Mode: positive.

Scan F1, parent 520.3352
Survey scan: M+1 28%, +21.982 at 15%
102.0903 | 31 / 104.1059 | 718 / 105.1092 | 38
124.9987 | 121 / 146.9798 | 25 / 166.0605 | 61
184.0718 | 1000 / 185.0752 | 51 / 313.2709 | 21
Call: Ion C26H51NO7P+, likely [M+H]+ of C26H50NO7P; structure open. Observed at 4.2 min. CE 39.
Annotated peaks: 184.0718 = C5H15NO4P+ | 166.0605 = C5H13NO3P+ | 124.9987 = C2H6O4P+ | 104.1059 = C5H14NO+

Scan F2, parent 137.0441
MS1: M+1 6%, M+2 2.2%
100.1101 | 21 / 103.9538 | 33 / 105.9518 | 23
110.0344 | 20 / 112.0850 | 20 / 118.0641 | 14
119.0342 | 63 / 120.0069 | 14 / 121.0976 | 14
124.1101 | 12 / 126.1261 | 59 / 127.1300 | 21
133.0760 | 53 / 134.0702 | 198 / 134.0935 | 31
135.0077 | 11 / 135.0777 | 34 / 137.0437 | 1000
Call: Ion formula probably C5H5N4O+. This spectrum alone may not be enough to confirm it. Observed at 4.2 min. CE 8.5.

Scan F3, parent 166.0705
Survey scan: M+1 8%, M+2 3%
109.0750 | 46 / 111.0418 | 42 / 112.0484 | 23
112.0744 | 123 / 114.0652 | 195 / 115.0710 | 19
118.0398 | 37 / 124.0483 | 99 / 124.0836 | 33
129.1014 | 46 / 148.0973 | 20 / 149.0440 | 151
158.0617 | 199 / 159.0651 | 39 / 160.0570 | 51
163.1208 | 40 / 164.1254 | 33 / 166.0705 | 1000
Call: Ion formula probably C6H8N5O+. This scan alone may not settle the call. Observed at 4.3 min. CE 11.

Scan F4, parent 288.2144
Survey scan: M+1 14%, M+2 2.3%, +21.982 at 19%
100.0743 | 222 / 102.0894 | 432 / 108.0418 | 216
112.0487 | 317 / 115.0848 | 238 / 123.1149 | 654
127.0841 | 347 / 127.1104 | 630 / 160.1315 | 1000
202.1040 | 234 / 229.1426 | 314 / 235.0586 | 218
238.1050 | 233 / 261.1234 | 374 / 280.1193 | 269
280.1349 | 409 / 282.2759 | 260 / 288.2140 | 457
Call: Ion formula probably C15H30NO4+. Observed at 4.3 min. CE 21.

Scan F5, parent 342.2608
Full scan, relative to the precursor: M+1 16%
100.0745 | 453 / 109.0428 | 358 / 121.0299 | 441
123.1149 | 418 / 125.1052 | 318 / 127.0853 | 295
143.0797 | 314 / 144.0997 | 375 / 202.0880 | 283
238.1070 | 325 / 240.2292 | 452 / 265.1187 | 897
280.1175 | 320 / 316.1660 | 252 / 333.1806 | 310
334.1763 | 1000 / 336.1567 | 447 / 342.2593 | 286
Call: Low-mass fragments fit 123.1149 C9H15+. Observed at 4.3 min. CE 25.

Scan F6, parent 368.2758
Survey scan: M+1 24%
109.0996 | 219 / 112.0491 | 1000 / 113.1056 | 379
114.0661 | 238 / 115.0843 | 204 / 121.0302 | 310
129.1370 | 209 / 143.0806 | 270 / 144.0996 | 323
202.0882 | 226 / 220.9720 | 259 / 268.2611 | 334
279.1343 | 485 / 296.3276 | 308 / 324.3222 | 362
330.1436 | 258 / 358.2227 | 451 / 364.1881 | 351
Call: Low-mass fragments fit 129.1370 C7H17N2+, 113.1056 C6H13N2+, 112.0491 C4H6N3O+, 109.0996 C8H13+. Observed at 4.3 min. CE 27.

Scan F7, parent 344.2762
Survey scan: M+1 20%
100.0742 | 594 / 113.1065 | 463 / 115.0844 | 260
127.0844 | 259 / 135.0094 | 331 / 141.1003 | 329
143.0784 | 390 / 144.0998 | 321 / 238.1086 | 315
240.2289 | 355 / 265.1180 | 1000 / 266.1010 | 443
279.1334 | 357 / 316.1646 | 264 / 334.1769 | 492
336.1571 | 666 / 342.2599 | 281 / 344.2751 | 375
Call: Low-mass fragments fit 113.1065 C6H13N2+. Observed at 4.3 min. CE 25.

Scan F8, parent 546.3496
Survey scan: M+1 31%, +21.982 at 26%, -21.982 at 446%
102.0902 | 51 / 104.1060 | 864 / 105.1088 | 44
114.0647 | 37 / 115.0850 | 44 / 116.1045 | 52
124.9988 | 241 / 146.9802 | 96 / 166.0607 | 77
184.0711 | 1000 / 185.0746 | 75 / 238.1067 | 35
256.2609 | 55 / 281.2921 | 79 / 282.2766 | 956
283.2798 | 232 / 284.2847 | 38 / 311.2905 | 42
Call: Tentatively the lipid LPC 20:3 (C28H52NO7P, [M+H]+). This scan alone may not settle the call. Observed at 4.4 min. CE 41.
Annotated peaks: 311.2905 = C20H39O2+ | 282.2766 = C18H36NO+ | 256.2609 = C16H34NO+ | 184.0711 = C5H15NO4P+ | 166.0607 = C5H13NO3P+ | 124.9988 = C2H6O4P+ | 104.1060 = C5H14NO+ | 102.0902 = C5H12NO+

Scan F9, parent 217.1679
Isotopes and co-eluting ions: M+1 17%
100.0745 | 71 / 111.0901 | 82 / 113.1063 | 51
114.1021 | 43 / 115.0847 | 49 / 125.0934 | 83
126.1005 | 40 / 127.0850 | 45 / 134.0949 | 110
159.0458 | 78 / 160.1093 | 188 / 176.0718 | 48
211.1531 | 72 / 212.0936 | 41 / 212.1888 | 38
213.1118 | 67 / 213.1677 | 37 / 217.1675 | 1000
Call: Low-mass fragments fit 134.0949 C9H12N+, 113.1063 C6H13N2+, 111.0901 C6H11N2+. Observed at 4.4 min. CE 15.

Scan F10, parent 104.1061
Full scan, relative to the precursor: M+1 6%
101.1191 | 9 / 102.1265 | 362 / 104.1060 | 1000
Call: Composition C5H14NO+; not identified further. Possibly formed in the source. Observed at 4.4 min. CE 6.

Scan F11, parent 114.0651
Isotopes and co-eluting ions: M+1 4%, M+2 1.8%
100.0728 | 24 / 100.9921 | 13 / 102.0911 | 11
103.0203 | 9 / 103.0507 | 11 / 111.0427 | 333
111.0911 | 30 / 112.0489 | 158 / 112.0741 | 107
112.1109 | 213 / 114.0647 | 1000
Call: Ion formula probably C4H8N3O+. Possibly formed in the source. Observed at 4.4 min. CE 7.

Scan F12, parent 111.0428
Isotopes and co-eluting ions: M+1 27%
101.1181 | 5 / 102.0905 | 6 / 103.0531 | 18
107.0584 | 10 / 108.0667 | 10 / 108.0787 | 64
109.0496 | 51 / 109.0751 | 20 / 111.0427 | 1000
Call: No annotation. Observed at 4.5 min. CE 6.

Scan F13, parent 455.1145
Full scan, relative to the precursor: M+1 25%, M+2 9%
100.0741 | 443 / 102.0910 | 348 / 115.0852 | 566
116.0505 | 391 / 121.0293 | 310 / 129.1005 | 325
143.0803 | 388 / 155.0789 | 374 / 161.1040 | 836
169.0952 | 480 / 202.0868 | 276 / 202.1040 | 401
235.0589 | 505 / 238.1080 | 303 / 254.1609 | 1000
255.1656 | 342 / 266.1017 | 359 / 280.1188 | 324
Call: Low-mass fragments fit 143.0803 C6H11N2O2+, 115.0852 C5H11N2O+, 102.0910 C5H12NO+. Observed at 4.5 min. CE 34.

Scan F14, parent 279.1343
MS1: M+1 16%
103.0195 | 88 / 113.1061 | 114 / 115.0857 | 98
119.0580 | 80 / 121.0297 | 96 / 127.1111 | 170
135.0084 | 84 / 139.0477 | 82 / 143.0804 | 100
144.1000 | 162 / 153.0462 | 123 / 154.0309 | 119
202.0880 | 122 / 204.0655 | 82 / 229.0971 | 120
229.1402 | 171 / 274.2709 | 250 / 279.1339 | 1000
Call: Low-mass fragments fit 143.0804 C6H11N2O2+, 127.1111 C8H15O+, 115.0857 C5H11N2O+, 113.1061 C6H13N2+. Observed at 4.5 min. CE 20.

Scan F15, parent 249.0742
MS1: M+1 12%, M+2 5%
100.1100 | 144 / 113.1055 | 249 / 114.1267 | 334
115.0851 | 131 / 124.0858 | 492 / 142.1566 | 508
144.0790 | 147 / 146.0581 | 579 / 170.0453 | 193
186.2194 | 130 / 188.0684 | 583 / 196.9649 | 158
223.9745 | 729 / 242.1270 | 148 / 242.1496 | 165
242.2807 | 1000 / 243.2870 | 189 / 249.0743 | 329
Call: Low-mass fragments fit 144.0790 C10H10N+, 115.0851 C5H11N2O+, 113.1055 C6H13N2+. Observed at 4.5 min. CE 17.

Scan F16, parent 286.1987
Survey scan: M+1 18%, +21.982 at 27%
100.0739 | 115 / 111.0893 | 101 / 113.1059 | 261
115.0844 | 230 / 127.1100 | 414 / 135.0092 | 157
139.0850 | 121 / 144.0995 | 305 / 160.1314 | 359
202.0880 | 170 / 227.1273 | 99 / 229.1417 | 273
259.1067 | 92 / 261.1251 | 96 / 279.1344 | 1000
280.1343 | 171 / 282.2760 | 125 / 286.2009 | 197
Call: Low-mass fragments fit 113.1059 C6H13N2+. Observed at 4.6 min. CE 20.

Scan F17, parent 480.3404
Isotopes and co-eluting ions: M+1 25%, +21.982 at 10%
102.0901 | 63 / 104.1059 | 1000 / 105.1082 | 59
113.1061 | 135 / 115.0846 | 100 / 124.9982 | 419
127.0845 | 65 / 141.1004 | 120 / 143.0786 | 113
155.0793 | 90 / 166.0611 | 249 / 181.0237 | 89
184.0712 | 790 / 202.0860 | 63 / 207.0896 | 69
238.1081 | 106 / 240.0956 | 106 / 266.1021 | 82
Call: Tentatively the lipid LPC O-16:1 (C24H50NO6P, [M+H]+). This scan alone may not settle the call. Observed at 4.6 min. CE 36.
Annotated peaks: 184.0712 = C5H15NO4P+ | 181.0237 = C5H10O5P+ | 166.0611 = C5H13NO3P+ | 124.9982 = C2H6O4P+ | 104.1059 = C5H14NO+ | 102.0901 = C5H12NO+

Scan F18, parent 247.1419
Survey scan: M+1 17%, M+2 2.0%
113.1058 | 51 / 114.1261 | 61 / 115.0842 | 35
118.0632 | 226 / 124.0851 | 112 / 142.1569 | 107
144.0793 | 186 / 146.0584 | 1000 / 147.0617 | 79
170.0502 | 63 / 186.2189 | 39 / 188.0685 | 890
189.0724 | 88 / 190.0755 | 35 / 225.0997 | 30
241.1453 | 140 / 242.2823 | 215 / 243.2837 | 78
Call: Composition C14H19N2O2+; not identified further. This scan alone may not settle the call. Observed at 4.6 min. CE 17.
Annotated peaks: 188.0685 = C11H10NO2+ loss of C3H9N | 146.0584 = C9H8NO+ loss of C5H11NO | 144.0793 = C10H10N+ loss of C4H9NO2 | 118.0632 = C8H8N+ loss of C6H11NO2 | 113.1058 = C6H13N2+ loss of C8H6O2

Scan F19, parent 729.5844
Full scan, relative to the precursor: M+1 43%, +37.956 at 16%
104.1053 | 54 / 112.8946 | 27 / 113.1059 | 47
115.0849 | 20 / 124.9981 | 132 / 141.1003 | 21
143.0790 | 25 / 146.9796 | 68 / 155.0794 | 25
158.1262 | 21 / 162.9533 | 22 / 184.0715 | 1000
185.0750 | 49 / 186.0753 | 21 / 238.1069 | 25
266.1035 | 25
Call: Ion C41H82N2O6P+, likely [M+H]+ of C41H81N2O6P; structure open. Likely class: Sphingolipids. Observed at 4.7 min. CE 55.9.
Annotated peaks: 184.0715 = C5H15NO4P+ | 113.1059 = C6H13N2+ | 104.1053 = C5H14NO+

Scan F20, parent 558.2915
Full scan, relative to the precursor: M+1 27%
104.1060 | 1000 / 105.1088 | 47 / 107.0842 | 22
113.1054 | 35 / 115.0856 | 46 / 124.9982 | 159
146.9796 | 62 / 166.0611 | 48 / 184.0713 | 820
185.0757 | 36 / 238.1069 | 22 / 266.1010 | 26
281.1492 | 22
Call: Ion formula probably C26H50KNO7P+. Observed at 4.7 min. CE 42.2.
Annotated peaks: 104.1060 = C5H14NO+

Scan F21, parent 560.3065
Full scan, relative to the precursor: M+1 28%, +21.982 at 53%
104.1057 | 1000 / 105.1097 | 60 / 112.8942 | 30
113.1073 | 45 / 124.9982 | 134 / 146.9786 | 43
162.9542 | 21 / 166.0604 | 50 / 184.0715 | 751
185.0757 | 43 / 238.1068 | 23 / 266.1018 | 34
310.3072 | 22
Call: Likely the lipid LPC 18:1 (C26H52NO7P, [M+K]+). Another ion of the same compound would help confirm this. Observed at 4.7 min. CE 42.
Annotated peaks: 166.0604 = C5H13NO3P+ | 104.1057 = C5H14NO+

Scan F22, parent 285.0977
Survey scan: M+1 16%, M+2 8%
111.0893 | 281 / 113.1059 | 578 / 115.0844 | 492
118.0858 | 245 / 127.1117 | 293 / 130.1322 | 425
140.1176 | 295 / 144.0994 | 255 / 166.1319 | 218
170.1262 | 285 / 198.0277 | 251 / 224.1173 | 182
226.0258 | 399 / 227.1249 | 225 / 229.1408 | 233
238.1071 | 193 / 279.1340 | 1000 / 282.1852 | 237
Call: Composition C14H18KN2O2+; not identified further. Another ion of the same compound would help confirm this. Much of the strong signal is not assigned to this ion. Observed at 4.7 min. CE 20.

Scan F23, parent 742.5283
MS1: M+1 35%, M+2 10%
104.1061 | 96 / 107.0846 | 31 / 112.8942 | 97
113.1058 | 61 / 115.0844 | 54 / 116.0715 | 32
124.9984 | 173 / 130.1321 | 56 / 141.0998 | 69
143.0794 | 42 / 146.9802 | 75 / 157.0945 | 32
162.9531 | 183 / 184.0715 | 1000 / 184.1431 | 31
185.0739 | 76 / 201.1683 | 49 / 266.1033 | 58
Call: Low-mass fragments fit 130.1321 C6H16N3+, 113.1058 C6H13N2+, 104.1061 C5H14NO+. Observed at 4.8 min. CE 57.

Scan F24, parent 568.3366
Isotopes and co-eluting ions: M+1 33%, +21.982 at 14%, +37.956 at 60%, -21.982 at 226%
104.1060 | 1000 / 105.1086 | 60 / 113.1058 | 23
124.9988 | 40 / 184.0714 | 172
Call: Ion C30H51NO7P+, likely [M+H]+ of C30H50NO7P; structure open. Observed at 4.8 min. CE 43.
Annotated peaks: 184.0714 = C5H15NO4P+ | 104.1060 = C5H14NO+

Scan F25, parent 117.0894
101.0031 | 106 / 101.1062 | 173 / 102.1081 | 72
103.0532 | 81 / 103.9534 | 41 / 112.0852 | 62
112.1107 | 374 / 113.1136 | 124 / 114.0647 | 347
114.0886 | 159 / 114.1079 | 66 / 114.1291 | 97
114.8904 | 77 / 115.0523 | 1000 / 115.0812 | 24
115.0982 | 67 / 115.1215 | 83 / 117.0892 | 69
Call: No confident match or formula. Observed at 4.9 min. CE 6.9.

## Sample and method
Organism or sample type: Homo sapiens
Mass spectrometer: Agilent 6550 QTOF
Method: HILIC positive mode
Material: follicular fluid
Run details: sample source: Follicular fluid; fertility status: Control
Study: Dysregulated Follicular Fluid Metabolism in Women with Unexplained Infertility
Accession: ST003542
